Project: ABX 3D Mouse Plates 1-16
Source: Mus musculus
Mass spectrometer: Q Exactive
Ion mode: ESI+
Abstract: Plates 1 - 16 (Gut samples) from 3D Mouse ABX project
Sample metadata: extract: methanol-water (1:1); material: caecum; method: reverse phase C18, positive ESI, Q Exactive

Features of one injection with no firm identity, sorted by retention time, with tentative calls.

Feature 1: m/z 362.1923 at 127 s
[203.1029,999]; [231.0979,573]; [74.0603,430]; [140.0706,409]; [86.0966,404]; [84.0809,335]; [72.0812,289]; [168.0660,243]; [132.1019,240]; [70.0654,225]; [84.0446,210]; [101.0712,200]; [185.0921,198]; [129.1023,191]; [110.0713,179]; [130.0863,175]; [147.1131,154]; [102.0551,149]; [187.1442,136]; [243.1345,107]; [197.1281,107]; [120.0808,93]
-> [M+H]+ of C15H27N3O7; a weak lead is Thr-Glu-Ile, CCC(C)C(NC(=O)C(CCC(=O)O)NC(=O)C(N)C(C)O)C(=O)O or something close to it. Class: Polypeptides. (p = 0.51).
Candidates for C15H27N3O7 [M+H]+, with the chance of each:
  0.25 Thr-Glu-Leu, CC(C)CC(NC(=O)C(CCC(=O)O)NC(=O)C(N)C(C)O)C(=O)O
  0.09 Thr-Glu-Ile, CCC(C)C(NC(=O)C(CCC(=O)O)NC(=O)C(N)C(C)O)C(=O)O
  0.66 none of these
Fragment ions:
  m/z 70.0654 C4H8N+
  m/z 72.0812 C4H10N+
  m/z 74.0603 C3H8NO+
  m/z 84.0446 C4H6NO+
  m/z 84.0809 C5H10N+
  m/z 86.0966 C5H12N+
  m/z 101.0712 C4H9N2O+
  m/z 102.0551 C4H8NO2+
  m/z 110.0713 C5H8N3+
  m/z 120.0808 C8H10N+
  m/z 130.0863 C6H12NO2+
  m/z 132.1019 C6H14NO2+
  m/z 140.0706 C7H10NO2+
  m/z 147.1131 C6H15N2O2+
  m/z 168.0660 C8H10NO3+
  m/z 185.0921 C8H13N2O3+
  m/z 187.1442 C9H19N2O2+
  m/z 197.1281 C10H17N2O2+
  m/z 203.1029 C8H15N2O4+
  m/z 231.0979 C9H15N2O5+
  m/z 243.1345 C11H19N2O4+

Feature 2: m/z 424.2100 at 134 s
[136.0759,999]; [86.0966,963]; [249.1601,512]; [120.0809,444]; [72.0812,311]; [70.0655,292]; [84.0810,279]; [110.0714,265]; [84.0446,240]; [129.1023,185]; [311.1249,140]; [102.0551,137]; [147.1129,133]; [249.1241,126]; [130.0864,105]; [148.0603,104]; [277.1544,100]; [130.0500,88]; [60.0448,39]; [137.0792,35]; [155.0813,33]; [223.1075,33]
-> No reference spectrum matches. No confident formula. By mass alone: 147.1129 C6H15N2O2+, 136.0759 C8H10NO+, 130.0864 C6H12NO2+, 130.0500 C5H8NO3+, 120.0809 C8H10N+, 110.0714 C5H8N3+, 102.0551 C4H8NO2+, 86.0966 C5H12N+, 84.0810 C5H10N+, 84.0446 C4H6NO+, 72.0812 C4H10N+, 70.0655 C4H8N+. Possible markers: 136.0759 (tyrosine immonium), 120.0809 (phenylalanine immonium), 110.0714 (histidine immonium).

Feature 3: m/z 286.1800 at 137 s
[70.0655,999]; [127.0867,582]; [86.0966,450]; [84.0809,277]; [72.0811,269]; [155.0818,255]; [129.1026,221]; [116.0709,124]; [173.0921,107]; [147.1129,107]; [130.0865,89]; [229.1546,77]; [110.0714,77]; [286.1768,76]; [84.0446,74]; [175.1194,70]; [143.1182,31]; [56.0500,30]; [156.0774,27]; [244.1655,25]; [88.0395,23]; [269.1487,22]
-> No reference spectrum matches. No confident formula. By mass alone: 130.0865 C6H12NO2+, 116.0709 C5H10NO2+, 110.0714 C5H8N3+, 86.0966 C5H12N+, 84.0809 C5H10N+, 84.0446 C4H6NO+, 72.0811 C4H10N+, 70.0655 C4H8N+. Possible markers: 86.0966 (leucine or isoleucine immonium), 84.0809 (lysine or pipecolate immonium), 70.0655 (proline immonium).

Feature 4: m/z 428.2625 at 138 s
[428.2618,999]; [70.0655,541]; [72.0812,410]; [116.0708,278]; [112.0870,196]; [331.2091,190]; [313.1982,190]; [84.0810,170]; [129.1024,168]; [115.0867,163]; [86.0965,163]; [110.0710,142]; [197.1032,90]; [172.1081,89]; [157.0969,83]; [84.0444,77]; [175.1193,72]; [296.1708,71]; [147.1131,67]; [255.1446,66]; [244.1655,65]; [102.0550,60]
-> Likely formula C18H33N7O5 ([M+H]+, ion C18H34N7O5+). (p = 0.82).
Candidates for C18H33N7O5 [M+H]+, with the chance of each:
  0.10 CC(C)C(N)C(=O)NCC(=O)NC(CCCNC(=N)N)C(=O)N1CCCC1C(=O)O (in silico)
  0.90 none of these
Fragment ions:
  m/z 70.0655 C4H8N+
  m/z 72.0812 C4H10N+
  m/z 84.0444 C4H6NO+
  m/z 84.0810 C5H10N+
  m/z 86.0965 C5H12N+
  m/z 102.0550 C4H8NO2+
  m/z 110.0710 C5H8N3+
  m/z 112.0870 C5H10N3+
  m/z 115.0867 C5H11N2O+
  m/z 116.0708 C5H10NO2+
  m/z 147.1131 C6H15N2O2+
  m/z 157.0969 C7H13N2O2+
  m/z 172.1081 C7H14N3O2+
  m/z 175.1193 C6H15N4O2+
  m/z 197.1032 C8H13N4O2+
  m/z 244.1655 C11H22N3O3+
  m/z 255.1446 C11H19N4O3+
  m/z 313.1982 C13H25N6O3+
  m/z 331.2091 C13H27N6O4+
  m/z 428.2618 C18H34N7O5+ precursor

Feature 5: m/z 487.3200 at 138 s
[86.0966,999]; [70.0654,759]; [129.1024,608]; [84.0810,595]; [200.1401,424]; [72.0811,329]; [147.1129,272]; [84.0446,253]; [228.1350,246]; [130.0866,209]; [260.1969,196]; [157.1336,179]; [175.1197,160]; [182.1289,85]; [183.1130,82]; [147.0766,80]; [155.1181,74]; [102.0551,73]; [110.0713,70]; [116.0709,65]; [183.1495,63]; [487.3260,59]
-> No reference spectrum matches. No confident formula. By mass alone: 157.1336 C8H17N2O+, 155.1181 C8H15N2O+, 147.1129 C6H15N2O2+, 147.0766 C5H11N2O3+, 130.0866 C6H12NO2+, 116.0709 C5H10NO2+, 110.0713 C5H8N3+, 102.0551 C4H8NO2+, 86.0966 C5H12N+, 84.0810 C5H10N+, 84.0446 C4H6NO+, 72.0811 C4H10N+, 70.0654 C4H8N+. Possible markers: 86.0966 (leucine or isoleucine immonium), 84.0810 (lysine or pipecolate immonium), 84.0446 (glutamate or glutamine fragment).

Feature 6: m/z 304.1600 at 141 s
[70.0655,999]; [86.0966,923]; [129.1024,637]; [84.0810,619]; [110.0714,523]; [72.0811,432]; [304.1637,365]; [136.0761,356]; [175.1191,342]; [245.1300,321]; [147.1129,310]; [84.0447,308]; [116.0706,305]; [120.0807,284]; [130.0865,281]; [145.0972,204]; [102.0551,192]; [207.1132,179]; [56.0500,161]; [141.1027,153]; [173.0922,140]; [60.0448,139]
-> Likely formula C11H21N5O5 ([M+H]+, ion C11H22N5O5+). Class: Carboxylic acids and derivatives. (p = 0.71).
Fragment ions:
  m/z 56.0500 C3H6N+
  m/z 60.0448 C2H6NO+
  m/z 70.0655 C4H8N+
  m/z 72.0811 C4H10N+
  m/z 84.0447 C4H6NO+
  m/z 84.0810 C5H10N+
  m/z 86.0966 C5H12N+
  m/z 102.0551 C4H8NO2+
  m/z 110.0714 C5H8N3+
  m/z 116.0706 C5H10NO2+
  m/z 120.0807 C8H10N+
  m/z 130.0865 C6H12NO2+
  m/z 136.0761 C8H10NO+
  m/z 141.1027 C7H13N2O+
  m/z 145.0972 C6H13N2O2+
  m/z 147.1129 C6H15N2O2+
  m/z 173.0922 C7H13N2O3+
  m/z 175.1191 C6H15N4O2+
  m/z 304.1637 C11H22N5O5+ precursor

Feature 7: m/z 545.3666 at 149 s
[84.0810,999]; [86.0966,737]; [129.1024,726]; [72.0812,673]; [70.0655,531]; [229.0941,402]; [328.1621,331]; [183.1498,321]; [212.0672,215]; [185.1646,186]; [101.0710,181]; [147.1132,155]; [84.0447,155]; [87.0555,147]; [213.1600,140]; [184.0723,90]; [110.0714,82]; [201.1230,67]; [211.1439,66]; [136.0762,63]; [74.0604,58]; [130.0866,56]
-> Likely formula C25H48N6O7 ([M+H]+, ion C25H49N6O7+). (p = 0.76).
Candidates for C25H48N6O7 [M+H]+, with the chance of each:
  0.09 CCC(C)C(NC(=O)C(NC(=O)C(NC(=O)C(N)CCCCN)C(C)C)C(C)C)C(=O)NC(CO)C(=O)O (in silico)
  0.03 CC(C)CC(NC(=O)C(NC(=O)C(NC(=O)C(N)CCCCN)C(C)C)C(C)C)C(=O)NC(CO)C(=O)O (in silico)
  0.88 none of these
Fragment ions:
  m/z 70.0655 C4H8N+
  m/z 72.0812 C4H10N+
  m/z 74.0604 C3H8NO+
  m/z 84.0447 C4H6NO+
  m/z 84.0810 C5H10N+
  m/z 86.0966 C5H12N+
  m/z 87.0555 C3H7N2O+
  m/z 101.0710 C4H9N2O+
  m/z 110.0714 C5H8N3+
  m/z 130.0866 C6H12NO2+
  m/z 136.0762 C8H10NO+
  m/z 147.1132 C6H15N2O2+
  m/z 183.1498 C10H19N2O+
  m/z 184.0723 C7H10N3O3+
  m/z 185.1646 C10H21N2O+
  m/z 201.1230 C9H17N2O3+
  m/z 211.1439 C11H19N2O2+
  m/z 212.0672 C8H10N3O4+
  m/z 213.1600 C11H21N2O2+
  m/z 229.0941 C8H13N4O4+
  m/z 328.1621 C13H22N5O5+

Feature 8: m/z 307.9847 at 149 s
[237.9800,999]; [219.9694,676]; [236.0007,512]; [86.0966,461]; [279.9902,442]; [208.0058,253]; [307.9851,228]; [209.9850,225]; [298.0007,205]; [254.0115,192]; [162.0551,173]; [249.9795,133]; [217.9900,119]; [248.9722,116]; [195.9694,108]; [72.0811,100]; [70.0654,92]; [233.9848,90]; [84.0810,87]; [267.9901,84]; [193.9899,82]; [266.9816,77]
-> Reads as iron adduct ion (FeC11H10NO6+). (p = 0.86)

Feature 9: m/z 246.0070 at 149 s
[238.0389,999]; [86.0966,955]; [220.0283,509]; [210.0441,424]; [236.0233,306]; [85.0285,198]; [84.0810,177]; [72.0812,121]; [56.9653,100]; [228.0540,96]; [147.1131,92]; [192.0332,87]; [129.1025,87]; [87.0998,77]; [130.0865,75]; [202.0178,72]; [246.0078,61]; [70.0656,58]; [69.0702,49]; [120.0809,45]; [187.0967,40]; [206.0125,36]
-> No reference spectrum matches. No confident formula. By mass alone: 85.0285 C4H5O2+.

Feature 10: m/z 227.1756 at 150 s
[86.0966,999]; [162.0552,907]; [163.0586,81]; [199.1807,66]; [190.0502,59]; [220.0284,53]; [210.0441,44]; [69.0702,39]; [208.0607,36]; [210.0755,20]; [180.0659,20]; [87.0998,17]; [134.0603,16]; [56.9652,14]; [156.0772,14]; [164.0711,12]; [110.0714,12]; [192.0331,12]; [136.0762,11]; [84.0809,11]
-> Tentative composition C12H23N2O2+. (p = 0.53).
Candidates, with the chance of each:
  0.07 Cyclo(L-leucyl-leucyl), CC(C)CC1NC(=O)C(CC(C)C)NC1=O as [M+H]+
  0.05 Leucylleucine, CC(C)CC(N)C(=O)NC(CC(C)C)C(=O)O as [M+H-H2O]+
  0.88 none of these
Fragment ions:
  m/z 86.0966 C5H12N+
  m/z 199.1807 C11H23N2O+

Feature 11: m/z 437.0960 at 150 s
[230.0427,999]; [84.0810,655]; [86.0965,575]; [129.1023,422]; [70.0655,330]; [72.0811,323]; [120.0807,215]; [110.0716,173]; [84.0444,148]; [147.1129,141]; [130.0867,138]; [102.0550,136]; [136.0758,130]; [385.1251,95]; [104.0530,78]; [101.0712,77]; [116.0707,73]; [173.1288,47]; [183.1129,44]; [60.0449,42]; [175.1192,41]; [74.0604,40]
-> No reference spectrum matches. Tentative formulas, best first: C15H22N2O11P+ (score 0.51, explains 89%); C20H18N2NaO8+ (score 0.15, explains 89%). The first would be C15H21N2O11P as [M+H]+. Under C15H22N2O11P+: fragments: 230.0427 C5H13NO7P+, 183.1129 C9H15N2O2+, 173.1288 C8H17N2O2+, 147.1129 C6H15N2O2+, 136.0758 C8H10NO+, 130.0867 C6H12NO2+, 120.0807 C8H10N+, 116.0707 C5H10NO2+, 102.0550 C4H8NO2+, 101.0712 C4H9N2O+, 86.0965 C5H12N+, 84.0810 C5H10N+, 84.0444 C4H6NO+, 72.0811 C4H10N+, 70.0655 C4H8N+, 60.0449 C2H6NO+.

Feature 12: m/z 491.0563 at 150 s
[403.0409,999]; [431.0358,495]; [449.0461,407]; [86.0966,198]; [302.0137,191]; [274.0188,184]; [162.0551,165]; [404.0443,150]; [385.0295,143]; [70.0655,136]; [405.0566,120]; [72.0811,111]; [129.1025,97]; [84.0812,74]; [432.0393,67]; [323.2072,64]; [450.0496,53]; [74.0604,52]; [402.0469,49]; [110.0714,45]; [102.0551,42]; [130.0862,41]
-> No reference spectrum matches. No confident formula. Neutral losses: C2H2O to 449.0461, C2H4O2 to 431.0358, C3H2O3 to 405.0566. By mass alone: 86.0966 C5H12N+, 84.0812 C5H10N+, 74.0604 C3H8NO+, 72.0811 C4H10N+, 70.0655 C4H8N+. Possible markers: 86.0966 (leucine or isoleucine immonium).

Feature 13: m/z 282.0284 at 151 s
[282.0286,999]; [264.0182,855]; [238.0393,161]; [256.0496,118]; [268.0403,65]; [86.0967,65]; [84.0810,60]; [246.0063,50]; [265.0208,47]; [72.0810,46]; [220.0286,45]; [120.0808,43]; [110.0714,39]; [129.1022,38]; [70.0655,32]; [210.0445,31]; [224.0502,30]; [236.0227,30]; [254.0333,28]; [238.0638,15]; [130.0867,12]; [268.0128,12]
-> Reads as metal adduct ion. (p = 0.64)

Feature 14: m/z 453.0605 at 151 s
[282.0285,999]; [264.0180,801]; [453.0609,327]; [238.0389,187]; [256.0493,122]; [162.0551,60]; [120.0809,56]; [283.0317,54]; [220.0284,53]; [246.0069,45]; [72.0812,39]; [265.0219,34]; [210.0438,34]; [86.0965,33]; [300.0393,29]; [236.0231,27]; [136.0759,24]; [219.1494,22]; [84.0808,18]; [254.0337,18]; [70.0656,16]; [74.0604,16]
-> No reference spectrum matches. Tentative formulas, best first: C18H17N2O10S+ (score 0.15, explains 93%). By mass alone: 120.0809 C8H10N+.

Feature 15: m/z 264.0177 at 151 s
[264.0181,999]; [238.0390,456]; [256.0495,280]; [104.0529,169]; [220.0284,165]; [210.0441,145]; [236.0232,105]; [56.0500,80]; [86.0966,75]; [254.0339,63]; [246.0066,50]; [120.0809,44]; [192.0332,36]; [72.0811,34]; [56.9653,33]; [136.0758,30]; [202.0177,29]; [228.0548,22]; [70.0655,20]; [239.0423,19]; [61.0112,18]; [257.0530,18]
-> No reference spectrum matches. No confident formula. Neutral losses: H2O to 246.0066, CO to 236.0232, CO2 to 220.0284. By mass alone: 56.0500 C3H6N+.

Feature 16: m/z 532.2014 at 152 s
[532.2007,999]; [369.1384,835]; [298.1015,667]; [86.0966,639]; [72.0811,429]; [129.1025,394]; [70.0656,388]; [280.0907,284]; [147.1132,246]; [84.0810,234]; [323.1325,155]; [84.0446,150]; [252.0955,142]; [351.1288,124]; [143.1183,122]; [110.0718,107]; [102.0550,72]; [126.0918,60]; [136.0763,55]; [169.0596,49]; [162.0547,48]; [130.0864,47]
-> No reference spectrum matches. No confident formula. By mass alone: 147.1132 C6H15N2O2+, 143.1183 C7H15N2O+, 136.0763 C8H10NO+, 130.0864 C6H12NO2+, 126.0918 C7H12NO+, 110.0718 C5H8N3+, 102.0550 C4H8NO2+, 86.0966 C5H12N+, 84.0810 C5H10N+, 84.0446 C4H6NO+, 72.0811 C4H10N+, 70.0656 C4H8N+. Possible markers: 86.0966 (leucine or isoleucine immonium), 84.0810 (lysine or pipecolate immonium), 84.0446 (glutamate or glutamine fragment).

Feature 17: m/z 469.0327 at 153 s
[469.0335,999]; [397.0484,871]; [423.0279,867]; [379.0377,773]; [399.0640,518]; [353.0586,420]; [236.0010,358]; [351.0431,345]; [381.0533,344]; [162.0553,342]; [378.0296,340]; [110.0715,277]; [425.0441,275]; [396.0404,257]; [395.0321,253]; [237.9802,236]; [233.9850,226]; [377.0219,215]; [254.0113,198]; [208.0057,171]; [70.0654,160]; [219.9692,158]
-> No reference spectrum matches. No confident formula. Neutral losses: CO2 to 425.0441, CH2O2 to 423.0279, C2H2O3 to 395.0321. By mass alone: 110.0715 C5H8N3+, 70.0654 C4H8N+. Possible markers: 110.0715 (histidine immonium), 70.0654 (proline immonium).

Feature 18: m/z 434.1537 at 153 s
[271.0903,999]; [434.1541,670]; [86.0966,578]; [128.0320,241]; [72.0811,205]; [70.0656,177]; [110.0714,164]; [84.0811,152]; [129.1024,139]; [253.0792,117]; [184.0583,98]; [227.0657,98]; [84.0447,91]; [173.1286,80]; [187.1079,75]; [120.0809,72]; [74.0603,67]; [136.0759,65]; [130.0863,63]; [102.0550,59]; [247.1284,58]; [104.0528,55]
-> Tentative composition C18H25N3NaO8+. (p = 0.65).
Fragment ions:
  m/z 70.0656 C4H8N+
  m/z 72.0811 C4H10N+
  m/z 74.0603 C3H8NO+
  m/z 84.0447 C4H6NO+
  m/z 84.0811 C5H10N+
  m/z 86.0966 C5H12N+
  m/z 102.0550 C4H8NO2+
  m/z 110.0714 C5H8N3+
  m/z 120.0809 C8H10N+
  m/z 128.0320 C3H7NNaO3+
  m/z 130.0863 C6H12NO2+
  m/z 136.0759 C8H10NO+
  m/z 173.1286 C8H17N2O2+
  m/z 184.0583 C6H11NNaO4+
  m/z 187.1079 C8H15N2O3+
  m/z 227.0657 C9H11N2O5+
  m/z 247.1284 C10H19N2O5+
  m/z 253.0792 C9H14N2NaO5+
  m/z 271.0903 C9H16N2NaO6+
  m/z 434.1541 C18H25N3NaO8+ precursor

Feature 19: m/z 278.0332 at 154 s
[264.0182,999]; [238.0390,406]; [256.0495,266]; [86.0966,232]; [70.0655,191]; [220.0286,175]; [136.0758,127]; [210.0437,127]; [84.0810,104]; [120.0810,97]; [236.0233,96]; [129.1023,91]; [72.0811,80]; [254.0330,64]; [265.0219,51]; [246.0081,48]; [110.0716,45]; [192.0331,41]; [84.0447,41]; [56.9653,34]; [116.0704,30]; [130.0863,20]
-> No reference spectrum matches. Tentative formulas, best first: C9H12NO7S+ (score 0.25, explains 71%). By mass alone: 136.0758 C8H10NO+, 120.0810 C8H10N+, 84.0810 C5H10N+, 72.0811 C4H10N+, 70.0655 C4H8N+. Possible markers: 70.0655 (proline immonium).

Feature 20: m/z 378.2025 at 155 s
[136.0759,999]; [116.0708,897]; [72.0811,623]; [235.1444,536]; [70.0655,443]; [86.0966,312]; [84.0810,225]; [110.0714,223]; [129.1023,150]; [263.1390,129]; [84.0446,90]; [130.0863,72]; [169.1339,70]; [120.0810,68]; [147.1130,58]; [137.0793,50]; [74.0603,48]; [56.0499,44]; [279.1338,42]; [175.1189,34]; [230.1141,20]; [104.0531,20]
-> [M+H]+ of C19H27N3O5; a weak lead is Val-Tyr-Pro, CC(C)C(N)C(=O)NC(Cc1ccc(O)cc1)C(=O)N1CCCC1C(=O)O or something close to it. Class: Carboxylic acids and derivatives. (p = 0.52).
Candidates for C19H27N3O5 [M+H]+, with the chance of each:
  0.25 Val-Tyr-Pro, CC(C)C(N)C(=O)NC(Cc1ccc(O)cc1)C(=O)N1CCCC1C(=O)O
  0.21 Tyr-Val-Pro, CC(C)C(NC(=O)C(N)Cc1ccc(O)cc1)C(=O)N1CCCC1C(=O)O
  0.54 none of these
Fragment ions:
  m/z 56.0499 C3H6N+
  m/z 70.0655 C4H8N+
  m/z 72.0811 C4H10N+
  m/z 74.0603 C3H8NO+
  m/z 84.0446 C4H6NO+
  m/z 84.0810 C5H10N+
  m/z 86.0966 C5H12N+
  m/z 110.0714 C5H8N3+
  m/z 116.0708 C5H10NO2+
  m/z 120.0810 C8H10N+
  m/z 130.0863 C6H12NO2+
  m/z 136.0759 C8H10NO+
  m/z 147.1130 C6H15N2O2+
  m/z 169.1339 C9H17N2O+
  m/z 235.1444 C13H19N2O2+
  m/z 263.1390 C14H19N2O3+
  m/z 279.1338 C14H19N2O4+

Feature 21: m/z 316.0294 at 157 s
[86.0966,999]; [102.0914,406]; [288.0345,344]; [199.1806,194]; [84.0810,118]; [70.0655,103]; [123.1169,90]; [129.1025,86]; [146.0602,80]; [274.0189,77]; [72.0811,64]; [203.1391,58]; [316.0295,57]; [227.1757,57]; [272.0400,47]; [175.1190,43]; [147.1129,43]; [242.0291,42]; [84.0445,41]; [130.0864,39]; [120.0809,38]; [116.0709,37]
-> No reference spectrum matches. Tentative formulas, best first: C11H15BrN3O3+ (score 0.41, explains 83%). Neutral losses: CO to 288.0345. By mass alone: 102.0914 C5H12NO+, 86.0966 C5H12N+, 84.0810 C5H10N+, 72.0811 C4H10N+, 70.0655 C4H8N+. Possible markers: 86.0966 (leucine or isoleucine immonium).

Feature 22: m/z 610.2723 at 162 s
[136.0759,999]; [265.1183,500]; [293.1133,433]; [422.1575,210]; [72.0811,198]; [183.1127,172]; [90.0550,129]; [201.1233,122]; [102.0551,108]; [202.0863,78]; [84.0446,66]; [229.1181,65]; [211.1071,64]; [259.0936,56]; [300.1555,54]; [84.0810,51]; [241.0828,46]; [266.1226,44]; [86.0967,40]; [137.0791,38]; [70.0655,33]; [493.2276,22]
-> Likely formula C27H39N5O11 ([M+H]+, ion C27H40N5O11+). (p = 0.79).
Fragment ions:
  m/z 72.0811 C4H10N+
  m/z 84.0446 C4H6NO+
  m/z 84.0810 C5H10N+
  m/z 86.0967 C5H12N+
  m/z 90.0550 C3H8NO2+
  m/z 102.0551 C4H8NO2+
  m/z 136.0759 C8H10NO+
  m/z 183.1127 C9H15N2O2+
  m/z 201.1233 C9H17N2O3+
  m/z 202.0863 C12H12NO2+
  m/z 229.1181 C10H17N2O4+
  m/z 241.0828 C10H13N2O5+
  m/z 259.0936 C10H15N2O6+
  m/z 265.1183 C13H17N2O4+
  m/z 293.1133 C14H17N2O5+
  m/z 300.1555 C13H22N3O5+
